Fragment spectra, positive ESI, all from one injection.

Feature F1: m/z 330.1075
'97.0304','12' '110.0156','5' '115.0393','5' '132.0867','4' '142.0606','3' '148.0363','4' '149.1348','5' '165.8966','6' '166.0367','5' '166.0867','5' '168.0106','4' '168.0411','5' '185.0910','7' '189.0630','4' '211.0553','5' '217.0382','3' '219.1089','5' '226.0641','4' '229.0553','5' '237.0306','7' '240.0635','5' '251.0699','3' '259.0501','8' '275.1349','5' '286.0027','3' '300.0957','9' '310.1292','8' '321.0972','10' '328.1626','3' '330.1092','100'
Mass differences fit CH2O to 300.0957. Fragments with one fitting formula: 166.0867 C9H12NO2+, 115.0393 C5H7O3+. No confident formula. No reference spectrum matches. Retention time: 0.8 min.

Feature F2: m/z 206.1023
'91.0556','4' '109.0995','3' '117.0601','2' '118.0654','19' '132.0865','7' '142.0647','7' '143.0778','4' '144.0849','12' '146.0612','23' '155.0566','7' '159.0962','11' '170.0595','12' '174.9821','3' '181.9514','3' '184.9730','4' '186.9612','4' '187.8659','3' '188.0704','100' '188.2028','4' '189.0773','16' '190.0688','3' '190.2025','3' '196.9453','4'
No confident formula. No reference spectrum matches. Retention time: 1.5 min.

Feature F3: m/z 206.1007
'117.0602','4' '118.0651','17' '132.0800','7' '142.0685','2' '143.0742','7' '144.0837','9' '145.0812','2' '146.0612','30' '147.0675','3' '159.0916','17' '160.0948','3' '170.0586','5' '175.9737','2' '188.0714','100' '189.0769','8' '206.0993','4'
Fragments with one fitting formula: 132.0800 C9H10N+, 118.0651 C8H8N+. No confident formula. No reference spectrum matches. Retention time: 1.5 min.

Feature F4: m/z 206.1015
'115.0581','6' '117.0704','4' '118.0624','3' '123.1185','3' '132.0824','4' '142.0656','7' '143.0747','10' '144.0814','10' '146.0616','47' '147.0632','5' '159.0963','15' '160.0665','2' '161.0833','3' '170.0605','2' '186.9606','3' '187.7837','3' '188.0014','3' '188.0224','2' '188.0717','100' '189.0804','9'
Fragments with one fitting formula: 144.0814 C10H10N+. No confident formula. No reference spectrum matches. Retention time: 1.5 min.

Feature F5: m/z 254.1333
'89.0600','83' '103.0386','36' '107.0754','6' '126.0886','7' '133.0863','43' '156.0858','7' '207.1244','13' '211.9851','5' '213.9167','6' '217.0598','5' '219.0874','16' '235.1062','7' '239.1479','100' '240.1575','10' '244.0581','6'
Fragments with one fitting formula: 103.0386 C4H7O3+, 89.0600 C4H9O2+. No confident formula. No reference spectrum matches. Retention time: 1.8 min.

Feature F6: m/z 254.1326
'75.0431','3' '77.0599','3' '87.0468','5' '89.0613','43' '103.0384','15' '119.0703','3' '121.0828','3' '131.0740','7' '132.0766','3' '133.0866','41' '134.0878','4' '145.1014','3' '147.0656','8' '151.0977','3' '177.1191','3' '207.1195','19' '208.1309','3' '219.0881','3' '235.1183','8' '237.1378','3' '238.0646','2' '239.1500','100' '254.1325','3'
Fragments with one fitting formula: 103.0384 C4H7O3+. No confident formula. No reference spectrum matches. Retention time: 1.8 min.

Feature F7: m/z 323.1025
'137.0587','9' [C8H9O2+] '181.0397','6' '188.8966','9' '189.0438','8' '207.0525','28' [C10H9NO4+•] '208.0579','7' '233.0680','12' [C12H11NO4+•] '251.0812','26' [C15H11N2O2+] '261.1139','7' '262.1187','5' '277.0238','10' '277.0536','9' '277.0975','100' [C17H13N2O2+] '278.1020','9' '285.9218','13' '291.0785','13' '295.1025','14' '296.1125','6' '299.9120','7' '303.0810','7' '305.2384','6' '311.9169','8' '321.1415','17'
Likely formula C18H14N2O4 ([M+H]+, ion C18H15N2O4+). A better scan would help confirm this. (p = 0.77). Retention time: 1.8 min.

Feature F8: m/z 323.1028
'107.0333','10' [C3H7O4+] '115.0716','8' '134.0525','9' '143.0028','6' '178.0735','7' '189.0456','19' '190.9645','8' '191.0462','7' '207.0560','23' [C13H7N2O+] '229.0682','7' '231.0529','5' '233.0721','20' '236.0518','5' '241.0107','9' '250.9859','6' '251.0814','24' [C15H11N2O2+] '253.8636','6' '258.9855','7' '263.0699','13' [C17H11O3+] '277.0977','100' [C17H13N2O2+] '278.0969','14' '287.8915','6' '295.0829','6' '295.1166','24' '296.8902','12' '323.1004','20' [C18H15N2O4+ precursor]
Likely formula C18H14N2O4 ([M+H]+, ion C18H15N2O4+). (p = 0.80). Retention time: 1.8 min.

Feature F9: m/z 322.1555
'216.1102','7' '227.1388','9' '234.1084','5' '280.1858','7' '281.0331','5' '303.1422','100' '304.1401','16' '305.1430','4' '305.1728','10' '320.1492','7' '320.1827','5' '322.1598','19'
Ion formula probably C19H20N3O2+. A better scan would help confirm this. Retention time: 2.0 min.

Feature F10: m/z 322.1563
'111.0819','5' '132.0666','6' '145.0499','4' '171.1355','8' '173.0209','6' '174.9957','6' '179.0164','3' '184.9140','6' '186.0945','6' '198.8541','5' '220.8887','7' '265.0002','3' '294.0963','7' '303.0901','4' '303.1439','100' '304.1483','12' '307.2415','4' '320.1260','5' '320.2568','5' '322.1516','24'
Ion formula probably C19H20N3O2+. A better scan would help confirm this. Retention time: 2.0 min.

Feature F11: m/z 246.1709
'85.0295','13' '86.0355','6' '86.0606','5' [C4H8NO+] '99.0808','5' [C6H11O+] '103.0742','3' [C5H11O2+] '120.0822','4' '124.0885','6' '130.0645','4' [C9H8N+] '156.1377','3' [C9H18NO+] '174.0892','4' '180.9847','5' '187.0711','5' '187.0970','23' [C9H15O4+] '204.9322','6' '205.0068','5' '212.0708','7' '229.0990','5' '246.1708','100' [C12H24NO4+ precursor]
Ion formula probably C12H24NO4+. (p = 0.73). Retention time: 2.1 min.

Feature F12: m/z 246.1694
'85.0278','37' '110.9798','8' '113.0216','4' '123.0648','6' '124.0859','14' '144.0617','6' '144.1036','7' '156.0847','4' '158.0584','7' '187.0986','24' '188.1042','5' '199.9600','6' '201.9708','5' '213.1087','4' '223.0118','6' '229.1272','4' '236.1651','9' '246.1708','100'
Composition C12H24NO4+; not identified further. Retention time: 2.1 min.

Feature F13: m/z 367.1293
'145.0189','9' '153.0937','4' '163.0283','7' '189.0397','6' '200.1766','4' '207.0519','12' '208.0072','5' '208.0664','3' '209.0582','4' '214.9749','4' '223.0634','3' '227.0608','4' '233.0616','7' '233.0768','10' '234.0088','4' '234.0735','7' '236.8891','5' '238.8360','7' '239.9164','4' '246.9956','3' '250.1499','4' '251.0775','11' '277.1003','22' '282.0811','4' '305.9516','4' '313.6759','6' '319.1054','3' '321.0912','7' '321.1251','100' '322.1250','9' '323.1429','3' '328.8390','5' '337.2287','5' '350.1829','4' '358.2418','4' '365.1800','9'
Ion formula probably C20H19N2O5+. A better scan would help confirm this. Retention time: 2.1 min.

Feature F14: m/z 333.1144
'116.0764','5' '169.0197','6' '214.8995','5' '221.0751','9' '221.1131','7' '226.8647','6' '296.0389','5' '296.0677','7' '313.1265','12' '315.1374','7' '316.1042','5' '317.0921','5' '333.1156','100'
Ion formula probably C12H22NaO9+. A better scan would help confirm this. Retention time: 2.1 min.

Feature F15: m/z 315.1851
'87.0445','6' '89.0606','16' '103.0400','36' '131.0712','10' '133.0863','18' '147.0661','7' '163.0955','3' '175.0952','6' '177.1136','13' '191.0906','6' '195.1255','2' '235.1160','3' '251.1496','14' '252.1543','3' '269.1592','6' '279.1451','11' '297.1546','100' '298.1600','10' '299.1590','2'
Likely magnesium adduct ion: MgC15H31O3S+. (p = 0.50). Retention time: 2.2 min.

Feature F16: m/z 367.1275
'84.9090','2' '132.0992','4' '157.0928','4' '163.0308','3' '175.0305','3' '178.9894','3' '180.9352','3' '189.0439','5' '191.0043','3' '207.0572','13' '208.8343','2' '225.0661','3' '233.0737','10' '234.2597','2' '237.1779','3' '251.0769','9' '252.0809','3' '255.2969','2' '259.0826','5' '264.0104','3' '277.0980','20' [C17H13N2O2+] '277.9425','2' '308.2152','3' '319.0906','2' '321.0486','5' '321.0737','3' '321.1219','100' [C19H17N2O3+] '322.1305','4' '323.1292','6' '337.2075','4' '339.2263','3' '340.0877','3' '349.0685','3' '365.1734','4' '365.2086','3' '367.1223','3'
Ion formula probably C20H19N2O5+. A better scan would help confirm this. (p = 0.81). Retention time: 2.2 min.

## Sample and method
Source: Homo sapiens
Instrument: maXis
Study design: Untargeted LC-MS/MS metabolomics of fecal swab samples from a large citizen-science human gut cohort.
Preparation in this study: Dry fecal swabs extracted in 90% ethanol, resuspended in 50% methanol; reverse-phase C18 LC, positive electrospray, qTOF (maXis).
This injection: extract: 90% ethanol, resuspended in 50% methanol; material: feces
Title: AmericanGut3K dataset
Tags: Fecal
